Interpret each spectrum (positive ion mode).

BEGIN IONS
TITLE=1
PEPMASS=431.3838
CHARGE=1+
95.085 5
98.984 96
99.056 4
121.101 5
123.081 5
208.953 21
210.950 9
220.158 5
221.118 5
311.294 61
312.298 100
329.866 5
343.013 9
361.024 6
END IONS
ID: Low-mass fragments fit 123.081 C8H11O+, 95.085 C7H11+. Retention 26.5 min.

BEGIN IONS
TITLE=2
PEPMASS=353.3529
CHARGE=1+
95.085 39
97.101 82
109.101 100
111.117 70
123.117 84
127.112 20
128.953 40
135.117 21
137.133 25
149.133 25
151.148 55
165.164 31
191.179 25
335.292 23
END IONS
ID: Formula candidates: C22H45N2O+ 0.39. Low-mass fragments fit 165.164 C12H21+, 151.148 C11H19+, 149.133 C11H17+, 137.133 C10H17+, 135.117 C10H15+, 123.117 C9H15+, 111.117 C8H15+, 109.101 C8H13+, 97.101 C7H13+, 95.085 C7H11+. Retention 26.2 min.

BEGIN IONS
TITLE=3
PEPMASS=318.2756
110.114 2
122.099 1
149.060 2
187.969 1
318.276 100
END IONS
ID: Composition C19H37NNaO+; not identified further. This ion alone may not settle the call. Retention 26.2 min.

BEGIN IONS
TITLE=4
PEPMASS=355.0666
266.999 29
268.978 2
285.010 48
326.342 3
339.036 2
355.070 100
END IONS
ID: Likely siloxane background ion. Retention 25.1 min.

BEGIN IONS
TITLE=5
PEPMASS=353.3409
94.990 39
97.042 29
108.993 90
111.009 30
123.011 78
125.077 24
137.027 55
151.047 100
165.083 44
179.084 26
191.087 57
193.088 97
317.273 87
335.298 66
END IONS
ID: Composition C23H45O2+; not identified further. This scan alone may not settle the call. Much of the strong signal is not assigned to this ion. Retention 23.8 min.

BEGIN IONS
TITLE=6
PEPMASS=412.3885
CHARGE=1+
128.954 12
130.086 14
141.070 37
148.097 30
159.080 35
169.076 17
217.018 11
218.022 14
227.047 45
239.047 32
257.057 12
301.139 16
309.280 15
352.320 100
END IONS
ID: Low-mass fragments fit 148.097 C6H14NO3+, 141.070 C11H9+. Retention 24.0 min.

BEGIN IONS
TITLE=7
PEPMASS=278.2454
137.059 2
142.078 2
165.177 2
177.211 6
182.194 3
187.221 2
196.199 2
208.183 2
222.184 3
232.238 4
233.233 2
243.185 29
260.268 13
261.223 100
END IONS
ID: Ion formula probably C16H33NNaO+. This ion alone may not settle the call. Retention 23.3 min.

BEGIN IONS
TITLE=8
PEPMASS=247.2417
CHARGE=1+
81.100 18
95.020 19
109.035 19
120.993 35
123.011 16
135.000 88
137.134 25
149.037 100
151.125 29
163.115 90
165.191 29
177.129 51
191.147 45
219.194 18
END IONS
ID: Composition C18H31+; not identified further. This scan alone may not settle the call. Much of the strong signal is not assigned to this ion. Retention 26.5 min.

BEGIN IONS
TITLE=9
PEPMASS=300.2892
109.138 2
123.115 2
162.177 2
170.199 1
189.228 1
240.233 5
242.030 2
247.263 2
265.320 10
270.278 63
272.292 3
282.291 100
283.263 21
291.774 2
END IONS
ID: Composition C18H38NO2+; not identified further. Much of the strong signal is not assigned to this ion. Retention 22.5 min.

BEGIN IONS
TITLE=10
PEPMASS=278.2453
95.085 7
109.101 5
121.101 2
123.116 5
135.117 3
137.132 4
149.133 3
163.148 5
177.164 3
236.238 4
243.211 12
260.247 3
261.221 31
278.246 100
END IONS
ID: Ion formula probably C16H33NNaO+. This ion alone may not settle the call. Retention 24.3 min.

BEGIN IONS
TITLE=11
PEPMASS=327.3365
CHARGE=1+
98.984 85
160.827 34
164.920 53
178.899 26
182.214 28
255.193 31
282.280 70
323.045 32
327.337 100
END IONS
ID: Composition C20H43N2O+; not identified further. This scan alone may not settle the call. Retention 25.4 min.

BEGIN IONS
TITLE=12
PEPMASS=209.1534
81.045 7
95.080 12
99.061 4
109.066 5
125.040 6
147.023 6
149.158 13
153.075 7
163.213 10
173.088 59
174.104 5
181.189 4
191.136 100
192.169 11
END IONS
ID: Ion formula probably C13H21O2+. This scan alone may not settle the call. Much of the strong signal is not assigned to this ion. Retention 26.7 min.

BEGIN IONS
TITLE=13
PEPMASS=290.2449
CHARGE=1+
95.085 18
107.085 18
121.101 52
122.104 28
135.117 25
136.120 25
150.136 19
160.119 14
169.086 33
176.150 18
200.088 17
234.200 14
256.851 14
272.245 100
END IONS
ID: Composition C17H33NNaO+; not identified further. This ion alone may not settle the call. Retention 24.3 min.

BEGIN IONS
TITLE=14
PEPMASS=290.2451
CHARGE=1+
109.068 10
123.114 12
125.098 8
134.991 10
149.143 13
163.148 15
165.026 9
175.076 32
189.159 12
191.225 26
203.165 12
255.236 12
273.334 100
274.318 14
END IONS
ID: Ion formula probably C17H33NNaO+. This ion alone may not settle the call. Much of the strong signal is not assigned to this ion. Retention 24.2 min.

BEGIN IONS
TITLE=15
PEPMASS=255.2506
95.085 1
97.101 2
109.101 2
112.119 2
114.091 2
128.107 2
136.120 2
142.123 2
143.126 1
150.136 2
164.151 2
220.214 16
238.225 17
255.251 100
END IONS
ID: Composition C16H32NO+; not identified further. What was isolated is the M+1 isotope of that ion. Retention 25.7 min.

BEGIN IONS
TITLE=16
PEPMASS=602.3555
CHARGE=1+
166.022 23 C4H5N3NaO3+
219.174 14 C15H23O+
241.156 2 C15H22NaO+
320.226 1
346.190 1 C20H25N3NaO+
384.190 20 C19H27N3NaO4+
602.357 100 C34H49N3NaO5+ (precursor)
END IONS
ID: [M+Na]+ of C34H49N3O5, probably Cn1c(=O)n(Cc2cc(C(C)(C)C)c(O)c(C(C)(C)C)c2)c(=O)n(Cc2cc(C(C)(C)C)c(O)c(C(C)(C)C)c2)c1=O. Likely class: Benzene and substituted derivatives. Retention 25.8 min.
Ranked candidates for C34H49N3O5 [M+Na]+: Cn1c(=O)n(Cc2cc(C(C)(C)C)c(O)c(C(C)(C)C)c2)c(=O)n(Cc2cc(C(C)(C)C)c(O)c(C(C)(C)C)c2)c1=O (77%); other (23%)

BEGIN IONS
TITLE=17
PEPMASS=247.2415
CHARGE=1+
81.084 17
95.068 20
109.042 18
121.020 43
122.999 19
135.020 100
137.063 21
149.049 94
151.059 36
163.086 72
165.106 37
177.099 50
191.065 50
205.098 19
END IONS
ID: Composition C18H31+; not identified further. This scan alone may not settle the call. Much of the strong signal is not assigned to this ion. Retention 25.4 min.

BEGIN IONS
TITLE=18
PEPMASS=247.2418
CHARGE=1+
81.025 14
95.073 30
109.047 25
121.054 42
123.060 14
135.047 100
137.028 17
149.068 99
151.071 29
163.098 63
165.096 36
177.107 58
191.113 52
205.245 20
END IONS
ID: Composition C18H31+; not identified further. This scan alone may not settle the call. Much of the strong signal is not assigned to this ion. Retention 24.4 min.

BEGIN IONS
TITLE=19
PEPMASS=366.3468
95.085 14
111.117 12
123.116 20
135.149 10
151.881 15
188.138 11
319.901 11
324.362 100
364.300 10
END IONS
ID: Low-mass fragments fit 123.116 C9H15+, 111.117 C8H15+, 95.085 C7H11+. Retention 26.3 min.

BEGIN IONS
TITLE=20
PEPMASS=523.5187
137.823 3
180.115 5
184.075 4
199.946 3
256.263 100 C16H34NO+
263.197 4
268.263 100 C17H34NO+
346.837 4
395.881 5
404.925 5
437.246 4
489.925 4
491.517 4
END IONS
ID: C33H67N2O2+; most likely C33H66N2O2 as [M+H]+. No structure assigned. Likely class: Fatty Acyls. Retention 23.8 min.
Ranked candidates for C33H66N2O2 [M+H]+: N-[(hexadecanoylamino)methyl]hexadecanamide, CCCCCCCCCCCCCCCC(=O)NCNC(=O)CCCCCCCCCCCCCCC (48%); other (52%)

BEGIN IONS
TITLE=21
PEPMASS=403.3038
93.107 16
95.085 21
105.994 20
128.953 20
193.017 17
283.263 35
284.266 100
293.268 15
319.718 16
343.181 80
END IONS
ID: Ion formula probably C22H43O6+. This scan alone may not settle the call. Retention 22.2 min.

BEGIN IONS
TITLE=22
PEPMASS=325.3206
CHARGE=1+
95.085 69 C7H11+
97.101 39 C7H13+
99.867 26
109.101 91 C8H13+
111.117 63 C8H15+
123.116 100 C9H15+
125.132 32 C9H17+
151.148 52 C11H19+
162.844 27
165.163 32 C12H21+
181.985 30
205.197 24
301.867 31
307.263 67
END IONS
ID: Ion formula probably C20H41N2O+. This scan alone may not settle the call. Retention 22.7 min.

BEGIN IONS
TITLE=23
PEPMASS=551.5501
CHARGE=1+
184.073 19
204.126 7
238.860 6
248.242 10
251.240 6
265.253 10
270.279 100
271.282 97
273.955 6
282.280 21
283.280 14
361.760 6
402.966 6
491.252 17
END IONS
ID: Ion formula probably C35H71N2O2+. Much of the strong signal is not assigned to this ion. Retention 25.1 min.

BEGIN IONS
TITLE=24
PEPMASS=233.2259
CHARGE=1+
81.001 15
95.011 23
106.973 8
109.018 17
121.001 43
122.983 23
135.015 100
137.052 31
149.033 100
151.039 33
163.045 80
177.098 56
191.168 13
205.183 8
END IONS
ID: Composition C17H29+; not identified further. This scan alone may not settle the call. Much of the strong signal is not assigned to this ion. Retention 22.3 min.

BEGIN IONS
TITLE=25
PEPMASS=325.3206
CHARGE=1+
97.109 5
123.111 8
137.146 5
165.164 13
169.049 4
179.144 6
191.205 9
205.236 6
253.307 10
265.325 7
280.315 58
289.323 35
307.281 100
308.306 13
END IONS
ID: Ion formula probably C20H41N2O+. This scan alone may not settle the call. Much of the strong signal is not assigned to this ion. Retention 22.7 min.

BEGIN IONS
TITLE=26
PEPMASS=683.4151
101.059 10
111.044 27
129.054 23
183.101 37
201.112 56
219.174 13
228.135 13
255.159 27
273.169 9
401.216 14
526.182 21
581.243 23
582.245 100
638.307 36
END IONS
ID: Low-mass fragments fit 129.054 C6H9O3+, 111.044 C6H7O2+, 101.059 C5H9O2+. Retention 22.8 min.

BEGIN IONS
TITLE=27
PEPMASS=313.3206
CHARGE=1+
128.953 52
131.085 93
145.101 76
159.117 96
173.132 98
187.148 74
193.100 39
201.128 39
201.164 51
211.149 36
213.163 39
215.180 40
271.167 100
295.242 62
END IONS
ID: Composition C19H41N2O+; not identified further. This scan alone may not settle the call. Retention 22.3 min.

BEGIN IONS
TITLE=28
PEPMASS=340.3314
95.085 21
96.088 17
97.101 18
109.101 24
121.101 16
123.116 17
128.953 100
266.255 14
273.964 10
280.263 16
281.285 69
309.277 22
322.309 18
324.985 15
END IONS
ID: Low-mass fragments fit 123.116 C9H15+, 121.101 C9H13+, 109.101 C8H13+, 97.101 C7H13+, 95.085 C7H11+. Retention 26.0 min.

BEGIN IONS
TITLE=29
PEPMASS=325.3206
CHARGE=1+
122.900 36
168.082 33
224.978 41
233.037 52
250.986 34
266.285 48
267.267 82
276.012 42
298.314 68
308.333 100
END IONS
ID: Composition C20H41N2O+; not identified further. This scan alone may not settle the call. Much of the strong signal is not assigned to this ion. Retention 22.4 min.

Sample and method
Organism: Homo sapiens
Instrument: LTQ Orbitrap Velos
Study design: Human Calu-3 2B4 lung cells were mock-treated or infected with MERS-CoV variants (icMERS, RFP-reporter, and deletion mutants delta16, delta35, delta4b) and sampled over a time course. Lipid extracts were analysed to study the host lipidome response to infection.
Sample: material: Calu-3 2B4 cells; treatment: mock infection; method: lipidomics, positive mode; time: 24 hours
Project: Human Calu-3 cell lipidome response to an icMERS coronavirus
